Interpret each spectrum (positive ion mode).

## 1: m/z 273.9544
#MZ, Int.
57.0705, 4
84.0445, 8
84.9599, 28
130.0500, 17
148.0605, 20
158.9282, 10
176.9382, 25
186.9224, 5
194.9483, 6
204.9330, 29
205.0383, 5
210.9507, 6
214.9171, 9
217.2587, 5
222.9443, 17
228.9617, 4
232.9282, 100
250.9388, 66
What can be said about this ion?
Reads as inorganic or metal-containing ion. Confidence 0.80. tR 4.0 min.

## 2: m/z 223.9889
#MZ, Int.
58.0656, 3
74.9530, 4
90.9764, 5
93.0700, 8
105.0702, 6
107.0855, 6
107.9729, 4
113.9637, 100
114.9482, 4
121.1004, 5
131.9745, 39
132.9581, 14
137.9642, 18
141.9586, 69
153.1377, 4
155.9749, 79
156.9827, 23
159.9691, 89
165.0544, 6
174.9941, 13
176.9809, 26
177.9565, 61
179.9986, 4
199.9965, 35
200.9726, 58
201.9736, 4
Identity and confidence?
Reads as inorganic or metal-containing ion. Confidence 0.80. tR 4.0 min.

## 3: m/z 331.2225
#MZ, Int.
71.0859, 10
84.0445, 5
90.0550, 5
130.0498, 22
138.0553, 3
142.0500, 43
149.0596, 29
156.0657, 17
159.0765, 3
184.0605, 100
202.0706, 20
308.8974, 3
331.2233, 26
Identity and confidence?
Ion C16H31N2O5+, likely [M+H]+ of C16H30N2O5; structure open. Likely class: Carboxylic acids and derivatives. Confidence 0.94. tR 4.0 min.
Ranked candidates for C16H30N2O5 [M+H]+: CCCCC(CC)COC(=O)CCNC(CCC(N)=O)C(=O)O (in silico), p=0.10; CCCCCCCCOC(=O)CCNC(CCC(N)=O)C(=O)O (in silico), p=0.03; something else, p=0.87
Assigned peaks: m/z 71.0859 C5H11+; m/z 84.0445 C4H6NO+; m/z 90.0550 C3H8NO2+; m/z 130.0498 C5H8NO3+; m/z 142.0500 C6H8NO3+; m/z 149.0596 C9H9O2+; m/z 156.0657 C7H10NO3+; m/z 202.0706 C8H12NO5+; m/z 331.2233 precursor

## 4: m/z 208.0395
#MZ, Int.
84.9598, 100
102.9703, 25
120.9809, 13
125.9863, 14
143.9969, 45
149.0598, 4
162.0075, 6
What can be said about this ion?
Probably not a sample metabolite as such: calcium adduct ion, CaC7H10N3O2+. Confidence 0.80. tR 4.0 min.

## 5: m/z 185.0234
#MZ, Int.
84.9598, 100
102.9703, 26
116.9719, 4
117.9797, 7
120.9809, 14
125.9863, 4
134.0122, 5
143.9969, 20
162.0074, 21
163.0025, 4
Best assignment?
Probably not a sample metabolite as such: calcium adduct ion, CaC5H9N2O3+. Confidence 0.93. tR 4.0 min.

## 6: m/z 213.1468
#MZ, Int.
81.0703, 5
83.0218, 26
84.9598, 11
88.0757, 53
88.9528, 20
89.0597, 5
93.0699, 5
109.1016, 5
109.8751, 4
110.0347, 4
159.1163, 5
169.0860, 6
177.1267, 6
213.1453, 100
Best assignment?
Losses from the precursor: 2 H2O to 177.1267, 3 H2O to 159.1163. By mass alone: 110.0347 C4H4N3O+, 93.0699 C7H9+, 89.0597 C4H9O2+. Formula: undetermined. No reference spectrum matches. tR 4.1 min.

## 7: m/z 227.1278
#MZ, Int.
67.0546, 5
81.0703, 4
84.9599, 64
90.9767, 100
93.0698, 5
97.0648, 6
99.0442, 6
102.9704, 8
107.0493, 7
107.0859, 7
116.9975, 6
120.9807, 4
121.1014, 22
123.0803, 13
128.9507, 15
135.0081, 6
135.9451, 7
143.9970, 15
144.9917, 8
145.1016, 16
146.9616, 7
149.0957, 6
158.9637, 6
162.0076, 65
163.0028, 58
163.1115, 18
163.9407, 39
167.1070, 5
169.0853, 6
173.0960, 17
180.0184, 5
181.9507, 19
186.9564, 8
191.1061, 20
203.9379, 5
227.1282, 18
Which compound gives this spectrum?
Ion formula probably C12H19O4+. A better scan would help confirm this. Much of the strong signal is not assigned to this ion. tR 4.1 min.

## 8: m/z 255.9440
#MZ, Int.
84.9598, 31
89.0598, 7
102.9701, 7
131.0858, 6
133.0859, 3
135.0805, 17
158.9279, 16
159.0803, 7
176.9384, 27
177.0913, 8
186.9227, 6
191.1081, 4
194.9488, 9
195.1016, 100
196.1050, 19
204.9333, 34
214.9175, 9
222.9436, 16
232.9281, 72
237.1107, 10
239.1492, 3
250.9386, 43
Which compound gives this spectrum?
Reads as inorganic or metal-containing ion. Confidence 0.80. tR 4.1 min.

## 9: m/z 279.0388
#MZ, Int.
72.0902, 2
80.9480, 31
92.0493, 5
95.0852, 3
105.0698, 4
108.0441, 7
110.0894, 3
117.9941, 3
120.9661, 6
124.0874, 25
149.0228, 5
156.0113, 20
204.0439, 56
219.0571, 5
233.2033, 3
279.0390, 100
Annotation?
By mass alone: 92.0493 C6H6N+. Formula: undetermined. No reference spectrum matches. tR 4.1 min.

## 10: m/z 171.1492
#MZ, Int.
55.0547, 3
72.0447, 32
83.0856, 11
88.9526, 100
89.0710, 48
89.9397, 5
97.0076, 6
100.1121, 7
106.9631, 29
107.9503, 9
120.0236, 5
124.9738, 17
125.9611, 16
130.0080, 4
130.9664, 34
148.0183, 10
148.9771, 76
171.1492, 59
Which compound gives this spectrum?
Ion C9H19N2O+, likely [M+H]+ of C9H18N2O; structure open. Much of the strong signal is not assigned to this ion. tR 4.1 min.

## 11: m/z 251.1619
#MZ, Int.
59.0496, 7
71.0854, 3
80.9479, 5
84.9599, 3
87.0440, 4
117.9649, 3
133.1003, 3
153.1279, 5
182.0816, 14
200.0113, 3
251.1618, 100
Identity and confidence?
Composition C13H24NaO3+; not identified further. This ion alone may not settle the call. tR 4.1 min.

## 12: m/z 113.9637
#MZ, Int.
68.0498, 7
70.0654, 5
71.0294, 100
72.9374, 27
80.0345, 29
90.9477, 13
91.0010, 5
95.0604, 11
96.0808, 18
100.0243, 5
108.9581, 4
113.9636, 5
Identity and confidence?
Probably not a sample metabolite as such: iron adduct ion, FeC2H4NO+. A better scan would help confirm this. Confidence 0.95. tR 4.1 min.

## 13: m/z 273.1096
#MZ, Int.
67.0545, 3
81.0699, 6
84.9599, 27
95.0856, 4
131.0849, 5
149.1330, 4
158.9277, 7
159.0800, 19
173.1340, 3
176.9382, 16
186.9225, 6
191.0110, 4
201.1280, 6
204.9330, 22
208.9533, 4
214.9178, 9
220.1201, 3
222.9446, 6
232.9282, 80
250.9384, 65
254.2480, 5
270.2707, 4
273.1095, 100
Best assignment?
Reads as inorganic or metal-containing ion. A better scan would help confirm this. Confidence 0.78. tR 4.1 min.

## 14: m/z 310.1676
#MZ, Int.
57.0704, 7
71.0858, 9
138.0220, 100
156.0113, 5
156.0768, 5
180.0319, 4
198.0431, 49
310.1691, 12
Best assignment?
Candidate ion formulas, none certain: C13H28NO5S+ (score 0.77, explains 84%); C16H25ClN3O+ (score 0.16, explains 70%). The first would be C13H27NO5S as [M+H]+. If C13H28NO5S+: main product ions: 198.0431 C5H12NO5S+, 180.0319 C5H10NO4S+, 156.0113 C6H6NO2S+, 138.0220 C3H8NO3S+, 71.0858 C5H11+, 57.0704 C4H9+. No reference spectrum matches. tR 4.1 min.

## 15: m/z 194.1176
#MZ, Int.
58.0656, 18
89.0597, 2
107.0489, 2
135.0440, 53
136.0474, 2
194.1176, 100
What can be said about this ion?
[M]+ of C11H16NO2; best candidate, uncertain: (4-carboxyphenyl)methyl-trimethylazanium, C[N+](C)(C)Cc1ccc(C(=O)O)cc1. Confidence 0.58. tR 4.1 min.
Ranked candidates for C11H16NO2 [M]+: (4-carboxyphenyl)methyl-trimethylazanium, C[N+](C)(C)Cc1ccc(C(=O)O)cc1, p=0.58; (3-carboxyphenyl)methyl-trimethylazanium, C[N+](C)(C)Cc1cccc(C(=O)O)c1, p=0.06; something else, p=0.36
Assigned peaks: m/z 58.0656 C3H8N+; m/z 107.0489 C7H7O+; m/z 135.0440 C8H7O2+; m/z 194.1176 precursor

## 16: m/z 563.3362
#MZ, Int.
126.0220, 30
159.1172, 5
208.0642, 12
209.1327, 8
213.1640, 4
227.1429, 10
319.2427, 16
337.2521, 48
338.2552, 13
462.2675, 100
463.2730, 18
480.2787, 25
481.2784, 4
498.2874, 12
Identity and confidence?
Ion C27H51N2O8S+, likely [M+NH4]+ of C27H47NO8S; structure open. Likely class: Steroids and steroid derivatives. Confidence 0.82. tR 4.2 min.
Ranked candidates for C27H47NO8S [M+NH4]+: CC(CCC(=O)NCCS(=O)(=O)O)C1CCC2C3C(O)CC4CC(OCO)CCC4(C)C3CC(O)C12C (in silico), p=0.11; CC(CCC(=O)NCCS(=O)(=O)O)C1CCC2C3C(OCO)CC4CC(O)CCC4(C)C3CC(O)C12C (in silico), p=0.03; something else, p=0.86
Assigned peaks: m/z 126.0220 C2H8NO3S+; m/z 159.1172 C12H15+; m/z 208.0642 C7H14NO4S+; m/z 227.1429 C16H19O+; m/z 462.2675 C26H40NO4S+; m/z 480.2787 C26H42NO5S+; m/z 498.2874 C26H44NO6S+
